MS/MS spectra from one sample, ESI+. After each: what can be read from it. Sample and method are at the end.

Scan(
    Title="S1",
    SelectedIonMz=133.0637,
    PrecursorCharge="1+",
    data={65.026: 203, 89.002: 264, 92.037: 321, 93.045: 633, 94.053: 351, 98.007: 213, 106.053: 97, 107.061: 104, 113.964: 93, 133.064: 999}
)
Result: Mass differences fit HCN to 106.053. RT = 7.4 min

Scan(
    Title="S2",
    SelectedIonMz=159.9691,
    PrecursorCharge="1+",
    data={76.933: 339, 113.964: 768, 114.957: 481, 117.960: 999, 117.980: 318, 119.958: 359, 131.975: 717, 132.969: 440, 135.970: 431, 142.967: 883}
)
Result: Likely inorganic or metal-containing ion. (p = 0.80). RT = 7.8 min

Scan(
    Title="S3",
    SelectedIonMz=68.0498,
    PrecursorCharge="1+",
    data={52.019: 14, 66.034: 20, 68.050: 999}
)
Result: Likely formula C4H5N ([M+H]+, ion C4H6N+). RT = 7.4 min

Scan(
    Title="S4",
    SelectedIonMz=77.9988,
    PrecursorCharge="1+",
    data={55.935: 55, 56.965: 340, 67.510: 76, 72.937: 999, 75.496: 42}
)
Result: Likely inorganic or metal-containing ion. (p = 0.80). RT = 7.8 min

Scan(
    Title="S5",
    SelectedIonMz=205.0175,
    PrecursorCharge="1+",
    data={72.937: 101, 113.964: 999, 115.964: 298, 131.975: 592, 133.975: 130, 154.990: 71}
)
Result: Likely inorganic or metal-containing ion. (p = 0.80). RT = 7.8 min

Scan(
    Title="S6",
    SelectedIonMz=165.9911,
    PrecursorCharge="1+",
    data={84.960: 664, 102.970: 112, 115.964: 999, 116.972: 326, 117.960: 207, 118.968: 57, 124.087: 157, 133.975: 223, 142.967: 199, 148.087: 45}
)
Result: Likely inorganic or metal-containing ion. (p = 0.80). RT = 7.8 min

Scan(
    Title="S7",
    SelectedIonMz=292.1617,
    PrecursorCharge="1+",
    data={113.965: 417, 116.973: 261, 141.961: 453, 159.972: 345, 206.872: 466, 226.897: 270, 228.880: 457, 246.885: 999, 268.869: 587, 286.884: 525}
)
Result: Likely inorganic or metal-containing ion. A better scan would help confirm this. (p = 0.78). RT = 7.9 min

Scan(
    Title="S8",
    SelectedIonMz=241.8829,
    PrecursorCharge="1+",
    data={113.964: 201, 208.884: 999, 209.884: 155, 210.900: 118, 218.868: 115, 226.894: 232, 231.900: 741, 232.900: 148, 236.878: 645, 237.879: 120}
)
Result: Likely inorganic or metal-containing ion. (p = 0.80). RT = 7.8 min

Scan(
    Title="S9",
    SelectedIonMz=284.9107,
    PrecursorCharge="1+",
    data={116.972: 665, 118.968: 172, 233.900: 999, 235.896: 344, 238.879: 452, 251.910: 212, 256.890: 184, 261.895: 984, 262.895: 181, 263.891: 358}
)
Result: Likely inorganic or metal-containing ion. (p = 0.80). RT = 7.8 min

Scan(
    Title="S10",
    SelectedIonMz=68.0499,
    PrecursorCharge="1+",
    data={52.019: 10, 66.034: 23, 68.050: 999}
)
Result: Likely formula C4H5N ([M+H]+, ion C4H6N+). RT = 7.6 min

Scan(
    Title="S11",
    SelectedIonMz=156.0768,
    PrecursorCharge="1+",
    data={69.045: (404, "C3H5N2+"), 72.081: (106, "C4H10N+"), 87.055: (155, "C3H7N2O+"), 97.076: (165, "C5H9N2+"), 98.097: 218, 110.071: (999, "C5H8N3+"), 111.092: 199, 114.103: 227, 138.103: 145, 139.125: 132}
)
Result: Tentatively histidine, NC(Cc1c[nH]cn1)C(=O)O (C6H9N3O2, [M+H]+). (p = 0.63). RT = 7.3 min.
Chance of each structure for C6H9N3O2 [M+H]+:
- histidine, NC(Cc1c[nH]cn1)C(=O)O, p=0.63
- none of these, p=0.37

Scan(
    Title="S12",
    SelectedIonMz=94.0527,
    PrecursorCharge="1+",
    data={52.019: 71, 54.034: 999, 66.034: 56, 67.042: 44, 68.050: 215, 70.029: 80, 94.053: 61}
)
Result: By mass alone: 66.034 C4H4N+, 54.034 C3H4N+, 52.019 C3H2N+. RT = 7.5 min

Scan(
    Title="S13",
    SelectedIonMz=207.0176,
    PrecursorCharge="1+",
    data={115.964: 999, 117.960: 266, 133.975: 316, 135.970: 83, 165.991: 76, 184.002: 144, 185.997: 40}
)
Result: Likely inorganic or metal-containing ion. (p = 0.80). RT = 7.8 min

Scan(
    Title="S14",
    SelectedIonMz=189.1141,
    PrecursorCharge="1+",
    data={67.029: (446, "C3H3N2+"), 80.050: (299, "C5H6N+"), 106.905: 197, 107.061: (614, "C6H7N2+"), 108.904: 210, 124.087: (264, "C6H10N3+"), 148.087: (750, "C8H10N3+"), 149.082: (999, "C7H9N4+"), 167.007: 409, 189.114: (669, "C10H13N4+ (precursor)")}
)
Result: Best ion formula, uncertain: C10H13N4+. (p = 0.69). RT = 7.7 min

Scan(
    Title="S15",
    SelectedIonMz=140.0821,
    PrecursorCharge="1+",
    data={58.029: (129, "C2H4NO+"), 95.060: (103, "C5H7N2+"), 97.076: (91, "C5H9N2+"), 98.071: (999, "C4H8N3+"), 99.055: (168, "C4H7N2O+"), 100.051: (82, "C3H6N3O+"), 116.972: 467, 118.968: 126, 122.071: (586, "C6H8N3+"), 140.082: (461, "C6H10N3O+ (precursor)")}
)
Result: Likely formula C6H9N3O ([M+H]+, ion C6H10N3O+). (p = 0.85). RT = 7.6 min

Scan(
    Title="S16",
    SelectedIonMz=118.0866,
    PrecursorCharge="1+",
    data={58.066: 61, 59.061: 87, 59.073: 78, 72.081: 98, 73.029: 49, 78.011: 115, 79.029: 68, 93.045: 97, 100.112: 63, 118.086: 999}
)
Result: Ion formula C5H12NO2+; adduct and structure open. RT = 7.7 min

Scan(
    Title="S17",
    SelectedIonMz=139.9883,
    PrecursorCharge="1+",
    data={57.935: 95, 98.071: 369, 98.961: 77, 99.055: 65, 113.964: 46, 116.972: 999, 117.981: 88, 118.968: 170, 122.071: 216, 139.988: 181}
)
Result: Likely inorganic or metal-containing ion. (p = 0.80). RT = 7.7 min

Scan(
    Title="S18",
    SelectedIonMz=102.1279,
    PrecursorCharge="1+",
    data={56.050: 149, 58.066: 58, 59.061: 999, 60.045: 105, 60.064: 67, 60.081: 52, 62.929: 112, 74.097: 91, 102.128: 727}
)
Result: Ion formula C6H16N+; adduct and structure open. Some main peaks are unassigned, so the spectrum may be mixed. RT = 7.7 min

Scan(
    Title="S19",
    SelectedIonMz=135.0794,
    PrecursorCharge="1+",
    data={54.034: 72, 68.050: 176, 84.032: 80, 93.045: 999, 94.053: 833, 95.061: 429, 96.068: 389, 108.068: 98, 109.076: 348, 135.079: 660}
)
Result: By mass alone: 95.061 C5H7N2+, 68.050 C4H6N+. RT = 7.6 min

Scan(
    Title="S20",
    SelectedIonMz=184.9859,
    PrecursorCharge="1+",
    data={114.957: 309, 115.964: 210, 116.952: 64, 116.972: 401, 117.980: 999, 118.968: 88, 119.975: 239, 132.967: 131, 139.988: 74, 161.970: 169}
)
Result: Likely inorganic or metal-containing ion. (p = 0.80). RT = 7.8 min

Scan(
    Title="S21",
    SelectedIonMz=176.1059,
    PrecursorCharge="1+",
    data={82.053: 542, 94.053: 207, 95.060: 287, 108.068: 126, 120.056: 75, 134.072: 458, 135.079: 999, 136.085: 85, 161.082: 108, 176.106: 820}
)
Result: Best ion formula, uncertain: C9H15NNaO+. This ion alone may not settle the call. (p = 0.89). RT = 7.3 min

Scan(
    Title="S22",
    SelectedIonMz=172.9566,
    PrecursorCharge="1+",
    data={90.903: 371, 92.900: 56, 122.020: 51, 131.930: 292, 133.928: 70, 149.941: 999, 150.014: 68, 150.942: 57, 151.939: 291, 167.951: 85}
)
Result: Likely inorganic or metal-containing ion. (p = 0.80). RT = 7.8 min

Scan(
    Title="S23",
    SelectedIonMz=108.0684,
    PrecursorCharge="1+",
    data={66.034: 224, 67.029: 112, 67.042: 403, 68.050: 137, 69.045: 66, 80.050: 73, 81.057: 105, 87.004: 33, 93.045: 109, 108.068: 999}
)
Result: Mass differences fit HCN to 81.057. By mass alone: 80.050 C5H6N+, 69.045 C3H5N2+, 68.050 C4H6N+, 67.029 C3H3N2+, 66.034 C4H4N+. RT = 7.4 min

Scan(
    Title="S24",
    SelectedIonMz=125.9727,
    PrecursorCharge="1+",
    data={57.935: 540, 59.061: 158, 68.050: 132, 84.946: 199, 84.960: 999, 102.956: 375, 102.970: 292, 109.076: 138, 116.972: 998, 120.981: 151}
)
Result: Likely inorganic or metal-containing ion. (p = 0.80). RT = 7.8 min

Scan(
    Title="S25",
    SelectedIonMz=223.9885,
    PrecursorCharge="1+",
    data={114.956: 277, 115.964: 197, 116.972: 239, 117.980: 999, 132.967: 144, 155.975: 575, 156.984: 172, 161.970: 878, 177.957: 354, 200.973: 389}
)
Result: Likely inorganic or metal-containing ion. (p = 0.80). RT = 7.8 min

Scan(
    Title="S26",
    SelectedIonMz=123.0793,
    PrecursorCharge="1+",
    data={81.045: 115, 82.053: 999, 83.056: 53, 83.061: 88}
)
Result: By mass alone: 83.061 C4H7N2+, 81.045 C4H5N2+. RT = 7.5 min

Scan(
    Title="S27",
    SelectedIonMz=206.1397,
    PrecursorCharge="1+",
    data={115.964: 999, 124.087: (551, "C6H10N3+"), 133.977: 381, 137.083: (800, "C6H9N4+"), 148.087: (494, "C8H10N3+"), 163.100: 360, 164.096: 395, 165.113: (569, "C8H13N4+"), 179.093: 372, 206.143: 339}
)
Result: Best ion formula, uncertain: C10H16N5+. (p = 0.68). RT = 7.7 min

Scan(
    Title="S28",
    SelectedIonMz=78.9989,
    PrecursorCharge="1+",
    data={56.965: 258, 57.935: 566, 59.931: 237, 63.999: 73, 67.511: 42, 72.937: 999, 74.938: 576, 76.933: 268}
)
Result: Likely inorganic or metal-containing ion. (p = 0.80). RT = 7.8 min

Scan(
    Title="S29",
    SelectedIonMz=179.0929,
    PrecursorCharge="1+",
    data={95.060: (252, "C5H7N2+"), 110.071: (102, "C5H8N3+"), 112.087: (62, "C5H10N3+"), 116.972: 106, 120.056: (58, "C6H6N3+"), 136.087: (90, "C7H10N3+"), 137.083: (999, "C6H9N4+"), 138.086: 77, 138.103: 95, 179.093: (161, "C8H11N4O+ (precursor)")}
)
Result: Likely formula C8H10N4O ([M+H]+, ion C8H11N4O+). (p = 0.85). RT = 7.6 min

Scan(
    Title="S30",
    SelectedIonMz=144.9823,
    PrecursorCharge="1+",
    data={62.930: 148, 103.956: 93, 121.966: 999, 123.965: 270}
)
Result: Likely inorganic or metal-containing ion. (p = 0.80). RT = 7.5 min

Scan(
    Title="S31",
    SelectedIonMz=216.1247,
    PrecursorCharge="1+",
    data={133.065: 390, 134.072: (755, "C7H8N3+"), 149.084: 210, 150.105: 217, 173.082: (999, "C9H9N4+"), 174.090: 557, 175.098: (852, "C9H11N4+"), 176.095: 408, 176.108: 497, 216.124: (846, "C11H14N5+ (precursor)")}
)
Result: Ion formula C11H14N5+; adduct and structure open. A better scan would help confirm this. (p = 0.91). RT = 7.4 min

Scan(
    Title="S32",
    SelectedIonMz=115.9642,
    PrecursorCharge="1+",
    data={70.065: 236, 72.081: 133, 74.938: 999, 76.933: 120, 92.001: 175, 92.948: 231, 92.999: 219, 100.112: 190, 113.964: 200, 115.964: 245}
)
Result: Likely nickel adduct ion: NiC2H4NO+. (p = 0.77). RT = 7.8 min

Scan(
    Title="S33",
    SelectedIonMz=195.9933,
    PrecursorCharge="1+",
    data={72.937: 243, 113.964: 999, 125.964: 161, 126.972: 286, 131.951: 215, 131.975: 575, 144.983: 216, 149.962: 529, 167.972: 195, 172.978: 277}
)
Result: Likely inorganic or metal-containing ion. (p = 0.80). RT = 7.8 min

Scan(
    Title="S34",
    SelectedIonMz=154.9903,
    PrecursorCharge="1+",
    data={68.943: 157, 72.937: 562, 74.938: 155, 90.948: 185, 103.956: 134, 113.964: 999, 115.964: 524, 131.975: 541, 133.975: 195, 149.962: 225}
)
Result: Likely inorganic or metal-containing ion. (p = 0.80). RT = 7.8 min

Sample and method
Organism or sample type: Mus musculus
Instrument: Q-Exactive
Preparation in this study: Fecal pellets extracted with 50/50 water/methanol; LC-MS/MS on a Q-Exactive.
Dose: 8 weeks
Setting: In chamber
Medium: high-fat diet
Genotype: LDLR knockout
Time: collection 1
Cage: 1
Treatment: intermittent hypoxia (IHH)
Extract: 50/50 water/methanol
Material: feces
Latitude and longitude as deposited: 32.84 N, 117.26 W
Study: Mouse Fecal Metabolites
Keywords: Mouse, Fecal, Feces
